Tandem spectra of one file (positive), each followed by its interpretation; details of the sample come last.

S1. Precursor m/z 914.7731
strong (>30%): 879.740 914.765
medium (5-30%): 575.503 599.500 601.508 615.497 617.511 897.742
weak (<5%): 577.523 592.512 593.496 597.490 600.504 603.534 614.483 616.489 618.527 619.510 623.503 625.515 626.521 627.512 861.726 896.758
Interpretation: Best ion formula, uncertain: C57H102NO7+. The selected precursor is its M+2 isotope peak. Observed at 9.2 min.

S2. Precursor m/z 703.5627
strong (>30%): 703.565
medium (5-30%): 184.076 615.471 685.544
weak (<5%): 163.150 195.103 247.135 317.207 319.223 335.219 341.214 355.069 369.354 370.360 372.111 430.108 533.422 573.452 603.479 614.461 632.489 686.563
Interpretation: Best ion formula, uncertain: C45H76NaO4+. This ion alone may not settle the call. Observed at 9.3 min.

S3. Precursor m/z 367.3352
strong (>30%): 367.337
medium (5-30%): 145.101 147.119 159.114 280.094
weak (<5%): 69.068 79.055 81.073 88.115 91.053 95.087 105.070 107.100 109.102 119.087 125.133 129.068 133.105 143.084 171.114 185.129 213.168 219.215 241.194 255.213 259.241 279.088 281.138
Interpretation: The ion is C27H43+. Observed at 9.3 min.

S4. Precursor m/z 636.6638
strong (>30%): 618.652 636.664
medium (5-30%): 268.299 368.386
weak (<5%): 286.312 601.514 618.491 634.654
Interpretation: The ion is C42H86NO2+. A better scan would help confirm this. Observed at 9.4 min.

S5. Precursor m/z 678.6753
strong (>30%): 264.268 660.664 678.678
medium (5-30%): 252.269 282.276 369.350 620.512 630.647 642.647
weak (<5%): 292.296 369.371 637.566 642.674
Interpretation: Ranked ion formulas (unconfirmed): C44H88NO3+ (42% of fragment height). If right, neutral C44H87NO3, [M+H]+. Assuming C44H88NO3+: fragment formulas: 660.664 C44H86NO2+, 264.268 C18H34N+, 252.269 C17H34N+. Observed at 9.4 min.

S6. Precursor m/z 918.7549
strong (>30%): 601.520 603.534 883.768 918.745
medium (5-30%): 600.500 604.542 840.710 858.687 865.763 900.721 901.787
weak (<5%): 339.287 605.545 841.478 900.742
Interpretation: Best ion formula, uncertain: C59H100NO6+. Observed at 9.4 min.

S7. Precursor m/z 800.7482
strong (>30%): 782.737 [C52H96NO3+ (H2O lost)] 800.738
medium (5-30%): 149.027 150.025 184.074 [C9H12O4+•] 264.268 [C18H34N+] 391.276 391.295 392.281 [C23H38NO4+] 392.298 393.288 479.407 502.501 [C34H64NO+] 503.417 520.501 527.412 547.468 561.474 599.514 718.602 782.561 782.789
weak (<5%): 167.033 477.384 505.422 515.406 599.484 783.661
Interpretation: Likely the lipid Cer 52:4;O3 (C52H97NO4, [M+H]+). A better scan would help confirm this. Observed at 9.5 min.

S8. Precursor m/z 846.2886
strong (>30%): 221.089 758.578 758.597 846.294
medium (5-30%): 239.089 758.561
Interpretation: Reads as siloxane background ion. A better scan would help confirm this. Observed at 9.5 min.

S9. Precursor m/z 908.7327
strong (>30%): 908.735 [precursor]
medium (5-30%): 597.486 [C39H65O4+] 599.505 [C39H67O4+] 891.710 [C57H95O7+ (NH3 lost)]
weak (<5%): 88.112 184.074 203.181 [C15H23+] 311.258 [C19H35O3+] 337.272 429.373 575.494 577.512 587.465 589.477 595.472 [C39H63O4+] 601.511 [C38H67NO4+•] 603.543 605.547 609.482 613.487 [C39H65O5+] 621.498 623.498 625.519 [C41H69O4+] 637.468 649.512 848.625 873.719 891.746
Interpretation: Likely formula C57H94O7 ([M+NH4]+, ion C57H98NO7+). Observed at 9.5 min.

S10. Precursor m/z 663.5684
strong (>30%): 369.352 [C27H45+]
medium (5-30%): 277.215 295.226 [C18H31O3+] 663.565 [precursor]
Interpretation: Best ion formula, uncertain: C45H75O3+. This ion alone may not settle the call. Observed at 9.5 min.

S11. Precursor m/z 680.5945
strong (>30%): 369.352 [C27H45+] 663.455 663.570 [C45H75O3+ (NH3 lost)]
medium (5-30%): 277.217 [C18H29O2+] 295.227 [C18H31O3+] 495.267 551.329 607.392
weak (<5%): 259.243 439.201
Interpretation: [M+NH4]+ of C45H74O3; a weak lead is CCCc1oc(CCCCCCCCC(=O)OC2CCC3(C)C(=CCC4C3CCC3(C)C(C(C)CCCC(C)C)CCC43)C2)c(C)c1C or something close to it. Observed at 9.5 min.

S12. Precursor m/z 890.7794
strong (>30%): 591.498 [C37H67O5+] 603.534 [C39H71O4+] 890.777 [precursor]
medium (5-30%): 577.519 [C37H69O4+] 617.513 [C39H69O5+] 873.753 [C55H101O7+ (NH3 lost)]
Interpretation: Best ion formula, uncertain: C55H104NO7+. Observed at 9.6 min.

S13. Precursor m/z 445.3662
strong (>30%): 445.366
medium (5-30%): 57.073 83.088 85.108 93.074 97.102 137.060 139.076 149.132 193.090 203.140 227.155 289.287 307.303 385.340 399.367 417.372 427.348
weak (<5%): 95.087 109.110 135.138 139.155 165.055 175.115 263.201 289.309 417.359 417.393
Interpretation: Best ion formula, uncertain: C29H49O3+. A better scan would help confirm this. Observed at 9.6 min.

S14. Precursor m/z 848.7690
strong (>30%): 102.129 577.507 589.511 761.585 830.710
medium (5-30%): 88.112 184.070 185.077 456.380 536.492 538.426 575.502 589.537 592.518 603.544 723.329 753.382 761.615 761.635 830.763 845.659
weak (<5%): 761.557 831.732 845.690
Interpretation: The ion is C53H102NO6+. Observed at 9.7 min.

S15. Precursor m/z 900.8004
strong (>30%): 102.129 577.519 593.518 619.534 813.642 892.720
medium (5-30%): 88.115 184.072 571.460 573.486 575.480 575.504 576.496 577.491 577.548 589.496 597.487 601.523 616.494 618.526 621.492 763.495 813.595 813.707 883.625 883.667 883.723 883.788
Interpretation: The ion is C57H106NO6+. Observed at 9.8 min.

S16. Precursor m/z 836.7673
strong (>30%): 577.518 [C37H69O4+]
medium (5-30%): 88.113 523.470 549.486 551.501 605.547 819.699
weak (<5%): 563.468
Interpretation: Best ion formula, uncertain: C52H102NO6+. A better scan would help confirm this. Observed at 9.9 min.

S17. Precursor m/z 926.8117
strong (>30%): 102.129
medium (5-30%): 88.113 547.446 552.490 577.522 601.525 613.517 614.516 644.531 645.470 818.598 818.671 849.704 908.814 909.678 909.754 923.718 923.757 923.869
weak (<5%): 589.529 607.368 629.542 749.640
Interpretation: Best ion formula, uncertain: C59H108NO6+. Observed at 9.9 min.

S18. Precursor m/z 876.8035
strong (>30%): 102.128 876.793 [precursor]
medium (5-30%): 88.114 577.518 [C37H69O4+] 603.525 [C38H69NO4+•] 603.538 [C39H71O4+] 617.550 [C40H73O4+] 789.621
weak (<5%): 184.075 [C12H10NO+] 535.466 559.475 561.505 563.509 563.539 [C37H71O3+] 570.463 575.496 578.526 589.500 589.526 591.496 599.505 691.644 841.706 858.741 859.685 859.699 859.772 873.941
Interpretation: The ion is C55H106NO6+. A better scan would help confirm this. Observed at 9.9 min.

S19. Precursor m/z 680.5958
strong (>30%): 369.350 [C27H45+]
medium (5-30%): 663.453 663.574 [C45H75O3+ (NH3 lost)] 680.600 [precursor]
weak (<5%): 295.227 [C18H31O3+] 551.328
Interpretation: [M+NH4]+ of C45H74O3; a weak lead is CCCc1oc(CCCCCCCCC(=O)OC2CCC3(C)C(=CCC4C3CCC3(C)C(C(C)CCCC(C)C)CCC43)C2)c(C)c1C or something close to it. Likely class: Steroids and steroid derivatives. Observed at 10.1 min.

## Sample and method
Organism: Homo sapiens
Clinical group: control
Material: plasma
Project: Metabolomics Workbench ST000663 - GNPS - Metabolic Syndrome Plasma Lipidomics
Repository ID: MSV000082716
